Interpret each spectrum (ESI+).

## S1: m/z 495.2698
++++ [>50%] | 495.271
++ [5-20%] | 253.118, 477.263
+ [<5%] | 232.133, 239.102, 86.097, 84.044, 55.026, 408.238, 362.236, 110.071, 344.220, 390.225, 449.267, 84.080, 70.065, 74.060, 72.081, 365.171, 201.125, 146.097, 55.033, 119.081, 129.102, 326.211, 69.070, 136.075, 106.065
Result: Low-mass fragments fit 146.097 C10H12N+, 129.102 C6H13N2O+, 110.071 C5H8N3+, 106.065 C7H8N+, 86.097 C5H12N+, 84.080 C5H10N+, 84.044 C4H6NO+, 74.060 C3H8NO+, 72.081 C4H10N+, 70.065 C4H8N+, 69.070 C5H9+. The spectrum may be mixed. Retention time: 422 s. Energy setting: 32.

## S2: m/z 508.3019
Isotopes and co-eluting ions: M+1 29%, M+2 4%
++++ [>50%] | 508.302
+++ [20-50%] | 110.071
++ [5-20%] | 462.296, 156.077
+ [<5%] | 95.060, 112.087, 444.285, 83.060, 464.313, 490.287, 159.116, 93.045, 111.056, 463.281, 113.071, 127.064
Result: Best ion formula, uncertain: C26H42N3O7+. Confidence 0.75. Retention time: 423 s. Energy setting: 32.
Annotated peaks: 83.060 C4H7N2+ | 95.060 C5H7N2+ | 110.071 C5H8N3+ | 112.087 C5H10N3+ | 156.077 C6H10N3O2+ | 444.285 C25H38N3O4+ (CH2O2 + H2O lost) | 462.296 C25H40N3O5+ (CH2O2 lost) | 464.313 C25H42N3O5+ (CO2 lost) | 508.302 C26H42N3O7+ precursor

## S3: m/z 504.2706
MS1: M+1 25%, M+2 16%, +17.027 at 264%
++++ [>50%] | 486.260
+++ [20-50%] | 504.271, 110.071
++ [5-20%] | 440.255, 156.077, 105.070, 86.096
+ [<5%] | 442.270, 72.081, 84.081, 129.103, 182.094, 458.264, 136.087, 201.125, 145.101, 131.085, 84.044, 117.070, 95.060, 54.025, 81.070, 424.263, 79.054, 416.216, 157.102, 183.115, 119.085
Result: C26H38N3O7+; most likely C26H37N3O7 as [M+H]+. No structure assigned. Confidence 0.75. Retention time: 425 s. Energy setting: 32.
Annotated peaks: 72.081 C4H10N+ | 86.096 C5H12N+ | 105.070 C8H9+ | 110.071 C5H8N3+ | 156.077 C6H10N3O2+ | 440.255 C25H34N3O4+ (CH2O2 + H2O lost) | 442.270 C25H36N3O4+ (CH2O3 lost) | 486.260 C26H36N3O6+ (H2O lost) | 504.271 C26H38N3O7+ precursor

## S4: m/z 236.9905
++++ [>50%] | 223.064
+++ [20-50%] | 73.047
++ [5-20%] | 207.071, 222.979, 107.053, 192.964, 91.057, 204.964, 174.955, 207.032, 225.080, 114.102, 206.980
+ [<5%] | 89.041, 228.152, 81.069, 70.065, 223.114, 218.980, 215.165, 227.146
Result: Likely siloxane background ion. Confidence 0.95. The spectrum may be mixed. Retention time: 426 s. Energy setting: 32.

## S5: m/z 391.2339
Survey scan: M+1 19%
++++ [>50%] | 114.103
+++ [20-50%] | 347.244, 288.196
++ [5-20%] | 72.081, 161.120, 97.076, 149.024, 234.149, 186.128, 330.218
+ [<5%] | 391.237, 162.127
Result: Losses from the precursor: CO2 to 347.244. Formula candidates: C20H31N4O4+ (score 0.77, explains 98%). The first would be C20H30N4O4 as [M+H]+. Assuming C20H31N4O4+: peaks explained: 347.244 C19H31N4O2+, 330.218 C19H28N3O2+, 288.196 C18H26NO2+, 234.149 C14H20NO2+, 186.128 C13H16N+, 149.024 C8H5O3+, 114.103 C5H12N3+, 97.076 C5H9N2+, 72.081 C4H10N+. Retention time: 426 s. Energy setting: 32.

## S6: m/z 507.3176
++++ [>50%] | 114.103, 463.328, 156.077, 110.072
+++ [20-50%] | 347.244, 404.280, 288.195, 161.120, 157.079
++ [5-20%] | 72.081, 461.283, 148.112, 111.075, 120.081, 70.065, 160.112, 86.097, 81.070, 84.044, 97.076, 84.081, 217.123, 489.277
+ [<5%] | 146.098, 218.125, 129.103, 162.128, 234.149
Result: Best ion formula, uncertain: C26H43N4O6+. Another ion of the same compound would help confirm this. Confidence 0.58. The spectrum may be mixed. Retention time: 427 s. Energy setting: 32.
Annotated peaks: 70.065 C4H8N+ | 72.081 C4H10N+ | 81.070 C6H9+ | 84.044 C4H6NO+ | 84.081 C5H10N+ | 86.097 C5H12N+ | 97.076 C5H9N2+ | 110.072 C5H8N3+ | 114.103 C5H12N3+ | 120.081 C8H10N+ | 148.112 C10H14N+ | 156.077 C6H10N3O2+ | 160.112 C11H14N+ | 161.120 C11H15N+• | 217.123 C14H17O2+ | 288.195 C18H26NO2+ | 404.280 C24H38NO4+ | 463.328 C25H43N4O4+ (CO2 lost)

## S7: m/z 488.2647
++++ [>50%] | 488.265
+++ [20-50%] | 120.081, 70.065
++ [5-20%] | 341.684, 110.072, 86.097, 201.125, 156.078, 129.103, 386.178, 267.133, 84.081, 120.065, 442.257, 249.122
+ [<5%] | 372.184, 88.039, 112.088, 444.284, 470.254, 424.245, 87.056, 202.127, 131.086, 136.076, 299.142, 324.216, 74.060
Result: C27H38NO7+; most likely C27H37NO7 as [M+H]+. No structure assigned. This scan alone may not settle the call. Confidence 0.71. The spectrum may be mixed. Retention time: 427 s. Energy setting: 32.
Annotated peaks: 70.065 C4H8N+ | 74.060 C3H8NO+ | 84.081 C5H10N+ | 86.097 C5H12N+ | 88.039 C3H6NO2+ | 120.065 C4H10NO3+ | 120.081 C8H10N+ | 131.086 C10H11+ | 136.076 C8H10NO+ | 324.216 C18H30NO4+ | 470.254 C27H36NO6+ (H2O lost) | 488.265 C27H38NO7+ precursor

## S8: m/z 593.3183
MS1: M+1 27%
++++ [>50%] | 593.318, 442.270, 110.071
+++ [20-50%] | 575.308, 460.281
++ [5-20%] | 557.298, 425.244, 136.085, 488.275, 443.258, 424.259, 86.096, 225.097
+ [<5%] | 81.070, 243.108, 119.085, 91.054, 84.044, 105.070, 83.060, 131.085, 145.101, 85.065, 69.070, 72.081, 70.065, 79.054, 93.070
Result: Losses from the precursor: H2O to 575.308, 2 H2O to 557.298. Formula candidates: C29H45N4O9+ (score 0.64, explains 100%). The first would be C29H44N4O9 as [M+H]+. Assuming C29H45N4O9+: fragment formulas: 575.308 C29H43N4O8+, 557.298 C29H41N4O7+, 488.275 C26H38N3O6+, 460.281 C25H38N3O5+, 442.270 C25H36N3O4+, 425.244 C25H33N2O4+, 424.259 C25H34N3O3+, 243.108 C8H19O8+, 225.097 C8H17O7+, 119.085 C9H11+, 110.071 C5H8N3+, 105.070 C8H9+, 91.054 C7H7+, 86.096 C5H12N+, 84.044 C4H6NO+, 81.070 C6H9+. Retention time: 428 s. Energy setting: 32.

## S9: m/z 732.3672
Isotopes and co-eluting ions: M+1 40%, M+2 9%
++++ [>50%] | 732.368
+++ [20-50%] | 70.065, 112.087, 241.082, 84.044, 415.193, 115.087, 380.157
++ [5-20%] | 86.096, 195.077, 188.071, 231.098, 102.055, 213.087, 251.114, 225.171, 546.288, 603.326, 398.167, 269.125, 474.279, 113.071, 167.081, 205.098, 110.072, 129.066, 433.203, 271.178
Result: Losses from the precursor: C5H7NO3 to 603.326. Low-mass fragments fit 167.081 C8H11N2O2+, 129.066 C5H9N2O2+, 115.087 C5H11N2O+, 113.071 C5H9N2O+, 112.087 C5H10N3+, 110.072 C5H8N3+, 102.055 C4H8NO2+, 86.096 C5H12N+, 84.044 C4H6NO+, 70.065 C4H8N+. Retention time: 428 s. Energy setting: 32.

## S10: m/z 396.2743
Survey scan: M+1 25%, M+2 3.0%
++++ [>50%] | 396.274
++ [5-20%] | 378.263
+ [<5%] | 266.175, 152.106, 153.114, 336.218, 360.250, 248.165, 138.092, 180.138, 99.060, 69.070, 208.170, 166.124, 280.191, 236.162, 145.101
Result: The ion is C22H38NO5+. Confidence 0.99. Retention time: 429 s. Energy setting: 32.
Annotated peaks: 69.070 C5H9+ | 138.092 C8H12NO+ | 145.101 C11H13+ | 152.106 C9H14NO+ | 180.138 C11H18NO+ | 208.170 C13H22NO+ | 248.165 C15H22NO2+ | 266.175 C15H24NO3+ | 280.191 C16H26NO3+ | 336.218 C19H30NO4+ (C3H8O lost) | 396.274 C22H38NO5+ precursor

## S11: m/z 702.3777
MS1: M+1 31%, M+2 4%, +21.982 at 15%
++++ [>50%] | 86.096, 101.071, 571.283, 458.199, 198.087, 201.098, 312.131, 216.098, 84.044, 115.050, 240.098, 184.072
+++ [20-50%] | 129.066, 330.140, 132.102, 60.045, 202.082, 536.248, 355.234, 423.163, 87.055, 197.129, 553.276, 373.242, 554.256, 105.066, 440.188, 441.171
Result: Low-mass fragments fit 132.102 C6H14NO2+, 129.066 C5H9N2O2+, 115.050 C4H7N2O2+, 105.066 C3H9N2O2+, 101.071 C4H9N2O+, 87.055 C3H7N2O+, 86.096 C5H12N+, 84.044 C4H6NO+, 60.045 C2H6NO+. Formula candidates: C38H49FN7O5+ (score 0.48, explains 100%); C35H50F2N7O6+ (score 0.48, explains 100%). Retention time: 429 s. Energy setting: 32.

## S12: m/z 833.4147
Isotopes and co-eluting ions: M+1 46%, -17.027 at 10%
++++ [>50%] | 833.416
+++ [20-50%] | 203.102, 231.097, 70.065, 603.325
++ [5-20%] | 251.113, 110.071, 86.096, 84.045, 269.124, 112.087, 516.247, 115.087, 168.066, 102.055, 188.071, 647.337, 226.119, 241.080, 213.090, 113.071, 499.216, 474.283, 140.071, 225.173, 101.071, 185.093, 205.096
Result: C37H57N10O12+; most likely C37H56N10O12 as [M+H]+. No structure assigned. Confidence 0.80. Retention time: 430 s. Energy setting: 32.
Annotated peaks: 70.065 C4H8N+ | 84.045 C4H6NO+ | 86.096 C5H12N+ | 101.071 C4H9N2O+ | 102.055 C4H8NO2+ | 110.071 C5H8N3+ | 112.087 C5H10N3+ | 113.071 C5H9N2O+ | 115.087 C5H11N2O+ | 140.071 C7H10NO2+ | 168.066 C8H10NO3+ | 185.093 C8H13N2O3+ | 188.071 C11H10NO2+ | 203.102 C8H15N2O4+ | 205.096 C11H13N2O2+ | 213.090 C12H11N3O+• | 226.119 C10H16N3O3+ | 231.097 C9H15N2O5+ | 647.337 C26H47N8O11+ | 833.416 C37H57N10O12+ precursor

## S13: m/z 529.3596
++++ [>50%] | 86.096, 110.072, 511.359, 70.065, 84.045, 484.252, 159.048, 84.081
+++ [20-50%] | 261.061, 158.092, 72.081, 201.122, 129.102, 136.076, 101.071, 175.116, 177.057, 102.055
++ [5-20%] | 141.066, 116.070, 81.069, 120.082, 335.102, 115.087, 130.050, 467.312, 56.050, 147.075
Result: Best ion formula, uncertain: C26H49N4O7+. Confidence 0.63. The spectrum may be mixed. Retention time: 430 s. Energy setting: 32.
Annotated peaks: 56.050 C3H6N+ | 70.065 C4H8N+ | 72.081 C4H10N+ | 84.045 C4H6NO+ | 84.081 C5H10N+ | 86.096 C5H12N+ | 101.071 C4H9N2O+ | 102.055 C4H8NO2+ | 110.072 C5H8N3+ | 115.087 C5H11N2O+ | 116.070 C5H10NO2+ | 129.102 C6H13N2O+ | 130.050 C5H8NO3+ | 136.076 C8H10NO+ | 141.066 C6H9N2O2+ | 158.092 C6H12N3O2+ | 177.057 C13H7N+• | 467.312 C25H43N2O6+ (CH6N2O lost)

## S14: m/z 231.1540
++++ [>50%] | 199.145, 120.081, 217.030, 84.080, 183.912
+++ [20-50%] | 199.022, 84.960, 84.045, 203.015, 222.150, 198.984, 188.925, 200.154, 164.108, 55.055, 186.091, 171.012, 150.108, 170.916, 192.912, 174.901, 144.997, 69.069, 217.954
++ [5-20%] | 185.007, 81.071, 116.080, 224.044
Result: Low-mass fragments fit 84.080 C5H10N+, 84.045 C4H6NO+, 55.055 C4H7+. Retention time: 430 s. Energy setting: 32.

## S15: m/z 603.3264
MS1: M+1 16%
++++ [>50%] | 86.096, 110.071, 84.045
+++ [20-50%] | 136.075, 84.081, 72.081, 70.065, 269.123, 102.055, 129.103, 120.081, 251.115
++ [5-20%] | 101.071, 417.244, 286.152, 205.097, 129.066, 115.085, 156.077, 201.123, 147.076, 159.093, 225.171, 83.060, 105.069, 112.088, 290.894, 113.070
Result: Formula candidates: C26H48N6O8P+ (score 0.52, explains 100%). The first would be C26H47N6O8P as [M+H]+. Assuming C26H48N6O8P+: main product ions: 286.152 C9H25N3O5P+, 251.115 C9H20N2O4P+, 225.171 C11H21N4O+, 156.077 C6H10N3O2+, 147.076 C5H11N2O3+, 129.103 C6H13N2O+, 129.066 C5H9N2O2+, 120.081 C8H10N+, 113.070 C5H9N2O+, 110.071 C5H8N3+, 105.069 C8H9+, 102.055 C4H8NO2+, 101.071 C4H9N2O+, 86.096 C5H12N+, 84.081 C5H10N+, 84.045 C4H6NO+, 83.060 C4H7N2+, 72.081 C4H10N+, 70.065 C4H8N+. Retention time: 430 s. Energy setting: 32.

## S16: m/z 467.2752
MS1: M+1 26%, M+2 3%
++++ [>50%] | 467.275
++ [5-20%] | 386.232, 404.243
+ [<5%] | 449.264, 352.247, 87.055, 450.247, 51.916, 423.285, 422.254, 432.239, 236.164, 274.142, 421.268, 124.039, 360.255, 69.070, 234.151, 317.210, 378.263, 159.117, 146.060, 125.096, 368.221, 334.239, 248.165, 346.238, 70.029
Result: Best ion formula, uncertain: C24H39N2O7+. Confidence 0.81. Retention time: 431 s. Energy setting: 32.
Annotated peaks: 69.070 C5H9+ | 70.029 C3H4NO+ | 87.055 C3H7N2O+ | 124.039 C6H6NO2+ | 125.096 C8H13O+ | 146.060 C9H8NO+ | 159.117 C12H15+ | 236.164 C14H22NO2+ | 248.165 C15H22NO2+ | 334.239 C23H30N2+• | 346.238 C21H32NO3+ | 368.221 C23H30NO3+ (CH9NO4 lost) | 378.263 C22H36NO4+ (C2H3NO3 lost) | 386.232 C23H32NO4+ (CH7NO3 lost) | 404.243 C23H34NO5+ (CH5NO2 lost) | 422.254 C23H36NO6+ (CH3NO lost) | 423.285 C23H39N2O5+ (CO2 lost) | 432.239 C24H34NO6+ (H2O + NH3 lost) | 449.264 C24H37N2O6+ (H2O lost) | 467.275 C24H39N2O7+ precursor

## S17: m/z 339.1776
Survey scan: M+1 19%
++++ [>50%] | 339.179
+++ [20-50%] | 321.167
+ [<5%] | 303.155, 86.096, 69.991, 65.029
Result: Best ion formula, uncertain: C16H28NaO6+. Confidence 0.71. Retention time: 431 s. Energy setting: 32.
Annotated peaks: 321.167 C16H26NaO5+ (H2O lost) | 339.179 C16H28NaO6+ precursor

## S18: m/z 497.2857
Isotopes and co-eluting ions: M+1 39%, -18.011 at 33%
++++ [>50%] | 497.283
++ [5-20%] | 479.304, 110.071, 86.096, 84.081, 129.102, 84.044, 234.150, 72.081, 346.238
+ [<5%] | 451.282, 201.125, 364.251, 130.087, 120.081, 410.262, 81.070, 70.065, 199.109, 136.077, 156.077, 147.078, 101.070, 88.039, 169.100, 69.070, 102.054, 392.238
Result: Losses from the precursor: CH2O2 to 451.282. Low-mass fragments fit 156.077 C6H10N3O2+, 130.087 C6H12NO2+, 120.081 C8H10N+, 110.071 C5H8N3+, 88.039 C3H6NO2+, 86.096 C5H12N+, 84.081 C5H10N+, 84.044 C4H6NO+, 81.070 C6H9+, 72.081 C4H10N+, 70.065 C4H8N+, 69.070 C5H9+. Retention time: 431 s. Energy setting: 32.

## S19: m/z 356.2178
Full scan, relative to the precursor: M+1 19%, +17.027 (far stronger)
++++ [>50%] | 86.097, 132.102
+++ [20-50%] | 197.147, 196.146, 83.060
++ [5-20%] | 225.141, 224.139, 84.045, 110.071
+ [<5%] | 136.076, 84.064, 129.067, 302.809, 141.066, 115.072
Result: Best ion formula, uncertain: C17H30N3O5+. Confidence 0.51. Retention time: 432 s. Energy setting: 32.
Annotated peaks: 83.060 C4H7N2+ | 84.045 C4H6NO+ | 86.097 C5H12N+ | 110.071 C5H8N3+ | 132.102 C6H14NO2+ | 136.076 C8H10NO+ | 224.139 C11H18N3O2+

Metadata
Source: Homo sapiens
Acquired on: Thermo Q Exactive HF-X Orbitrap
Clinical group: normal semen quality
Material: seminal plasma
Birth outcome: Not-live birth
Sample metadata: chromatography: Reversed phase; Acquity UPLC HSS T3 C18 (100 x 2.1mm, 1.8um); seminal quality: NSQ
Data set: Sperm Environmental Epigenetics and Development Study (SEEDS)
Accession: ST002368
